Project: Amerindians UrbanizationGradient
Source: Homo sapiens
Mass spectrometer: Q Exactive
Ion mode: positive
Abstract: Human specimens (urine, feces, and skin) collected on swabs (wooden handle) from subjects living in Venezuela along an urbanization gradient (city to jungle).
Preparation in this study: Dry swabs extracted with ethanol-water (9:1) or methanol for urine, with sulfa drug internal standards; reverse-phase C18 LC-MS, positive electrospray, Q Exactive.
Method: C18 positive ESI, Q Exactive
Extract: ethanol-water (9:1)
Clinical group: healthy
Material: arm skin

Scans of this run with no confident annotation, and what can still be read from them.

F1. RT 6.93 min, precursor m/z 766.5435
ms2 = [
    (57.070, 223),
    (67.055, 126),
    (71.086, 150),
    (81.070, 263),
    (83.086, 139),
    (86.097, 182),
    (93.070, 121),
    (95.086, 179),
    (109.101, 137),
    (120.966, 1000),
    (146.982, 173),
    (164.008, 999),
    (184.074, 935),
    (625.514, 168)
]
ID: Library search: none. No confident formula. Fragments with one fitting formula: 86.097 C5H12N+, 81.070 C6H9+, 57.070 C4H9+.

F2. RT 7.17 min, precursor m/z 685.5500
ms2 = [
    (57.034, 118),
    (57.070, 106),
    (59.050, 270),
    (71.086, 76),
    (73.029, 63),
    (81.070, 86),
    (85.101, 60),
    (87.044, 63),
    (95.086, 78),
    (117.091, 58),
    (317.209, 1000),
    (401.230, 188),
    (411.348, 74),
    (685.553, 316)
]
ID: Ion formula probably C45H74NaO3+. Another ion of the same compound would help confirm this. (p = 0.72)

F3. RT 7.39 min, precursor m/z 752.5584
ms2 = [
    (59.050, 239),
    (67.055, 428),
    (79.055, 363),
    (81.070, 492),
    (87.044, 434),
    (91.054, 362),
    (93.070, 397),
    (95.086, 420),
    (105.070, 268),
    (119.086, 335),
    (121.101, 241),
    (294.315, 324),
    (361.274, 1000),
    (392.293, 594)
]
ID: Fragments: 392.293 C20H43NO4P+, 361.274 C23H37O3+, 95.086 C7H11+, 87.044 C4H7O2+, 81.070 C6H9+, 67.055 C5H7+. Ion C43H79NO7P+, likely [M+H]+ of C43H78NO7P; structure open. Likely class: Glycerophospholipids. (p = 0.98)

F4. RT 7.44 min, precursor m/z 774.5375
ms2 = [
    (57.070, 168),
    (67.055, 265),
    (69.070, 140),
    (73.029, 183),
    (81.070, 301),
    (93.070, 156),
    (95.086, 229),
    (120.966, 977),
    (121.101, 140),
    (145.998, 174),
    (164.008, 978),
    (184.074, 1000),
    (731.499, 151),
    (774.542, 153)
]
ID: Fragments: 164.008 C2H8NNaO4P+, 81.070 C6H9+. Ion formula probably C43H78NNaO7P+. Likely class: Glycerophospholipids. (p = 0.59)

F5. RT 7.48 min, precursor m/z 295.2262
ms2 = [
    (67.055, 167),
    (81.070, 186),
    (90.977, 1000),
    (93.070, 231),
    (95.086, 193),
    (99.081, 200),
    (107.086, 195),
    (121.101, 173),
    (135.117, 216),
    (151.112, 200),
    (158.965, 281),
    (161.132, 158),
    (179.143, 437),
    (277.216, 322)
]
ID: Peaks explained: 277.216 C18H29O2+, 179.143 C12H19O+, 151.112 C10H15O+, 135.117 C10H15+, 99.081 C6H11O+, 93.070 C7H9+. Ion C18H31O3+, likely [M+H]+ of C18H30O3; structure open. (p = 0.82)

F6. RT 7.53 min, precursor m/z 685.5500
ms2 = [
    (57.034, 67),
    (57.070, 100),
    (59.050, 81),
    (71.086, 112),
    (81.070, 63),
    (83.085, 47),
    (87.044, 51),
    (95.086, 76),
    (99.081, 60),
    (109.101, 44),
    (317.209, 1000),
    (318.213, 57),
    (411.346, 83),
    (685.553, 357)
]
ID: Fragments: 317.209 C18H30NaO3+, 71.086 C5H11+. Likely the lipid CE 18:3;O (C45H74O3, [M+Na]+). (p = 0.74)

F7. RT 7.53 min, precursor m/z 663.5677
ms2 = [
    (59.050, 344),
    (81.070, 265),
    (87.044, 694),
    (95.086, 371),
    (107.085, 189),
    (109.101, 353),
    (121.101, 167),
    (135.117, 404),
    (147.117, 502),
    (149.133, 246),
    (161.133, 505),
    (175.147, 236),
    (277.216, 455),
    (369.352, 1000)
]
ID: Peaks explained: 369.352 C27H45+, 161.133 C12H17+, 87.044 C4H7O2+. [M+H]+ of C45H74O3; a weak lead is CCCc1oc(CCCCCCCCC(=O)OC2CCC3(C)C(=CCC4C3CCC3(C)C(C(C)CCCC(C)C)CCC43)C2)c(C)c1C or something close to it. Likely class: Steroids and steroid derivatives. (p = 0.52)

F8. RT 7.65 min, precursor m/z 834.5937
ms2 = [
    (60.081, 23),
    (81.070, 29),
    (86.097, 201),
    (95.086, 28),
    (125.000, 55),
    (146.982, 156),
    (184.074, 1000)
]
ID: Ion formula probably C46H86NNaO8P+. A better scan would help confirm this. (p = 0.55)

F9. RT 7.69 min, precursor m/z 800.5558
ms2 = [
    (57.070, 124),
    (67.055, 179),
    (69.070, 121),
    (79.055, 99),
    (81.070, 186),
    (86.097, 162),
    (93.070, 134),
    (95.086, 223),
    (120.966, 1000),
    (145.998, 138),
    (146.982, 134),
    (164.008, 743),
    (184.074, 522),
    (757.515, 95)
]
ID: Ion formula probably C45H80NNaO7P+. Likely class: Glycerophospholipids. Another ion of the same compound would help confirm this. (p = 0.89)

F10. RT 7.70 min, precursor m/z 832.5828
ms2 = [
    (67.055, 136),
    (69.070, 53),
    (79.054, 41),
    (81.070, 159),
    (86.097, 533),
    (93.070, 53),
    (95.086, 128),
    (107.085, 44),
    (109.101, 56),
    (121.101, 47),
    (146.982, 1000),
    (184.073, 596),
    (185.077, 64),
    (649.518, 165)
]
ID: Fragments: 146.982 C2H5NaO4P+, 86.097 C5H12N+, 81.070 C6H9+, 67.055 C5H7+. Ion C46H84NNaO8P+, likely [M+Na]+ of C46H84NO8P; structure open. Likely class: Glycerophospholipids. (p = 0.84)

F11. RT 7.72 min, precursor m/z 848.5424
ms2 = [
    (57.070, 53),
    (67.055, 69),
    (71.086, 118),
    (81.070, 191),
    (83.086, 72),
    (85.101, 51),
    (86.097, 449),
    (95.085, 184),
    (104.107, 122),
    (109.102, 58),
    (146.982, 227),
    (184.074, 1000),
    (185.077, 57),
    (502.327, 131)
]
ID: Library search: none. No confident formula. Fragments with one fitting formula: 95.085 C7H11+, 86.097 C5H12N+, 81.070 C6H9+.

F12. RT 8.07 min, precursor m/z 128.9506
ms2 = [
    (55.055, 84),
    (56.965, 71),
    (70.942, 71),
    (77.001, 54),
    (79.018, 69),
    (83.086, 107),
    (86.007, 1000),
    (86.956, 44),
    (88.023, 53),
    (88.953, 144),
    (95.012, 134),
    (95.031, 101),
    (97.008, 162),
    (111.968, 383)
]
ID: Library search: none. No confident formula.

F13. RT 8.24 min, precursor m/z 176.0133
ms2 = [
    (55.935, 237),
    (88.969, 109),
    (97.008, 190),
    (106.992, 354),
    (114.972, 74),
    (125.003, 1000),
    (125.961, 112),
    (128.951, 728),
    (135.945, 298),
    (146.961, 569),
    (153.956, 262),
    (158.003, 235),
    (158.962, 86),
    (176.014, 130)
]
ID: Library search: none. No confident formula. Losses from the precursor: H2O to 158.003.
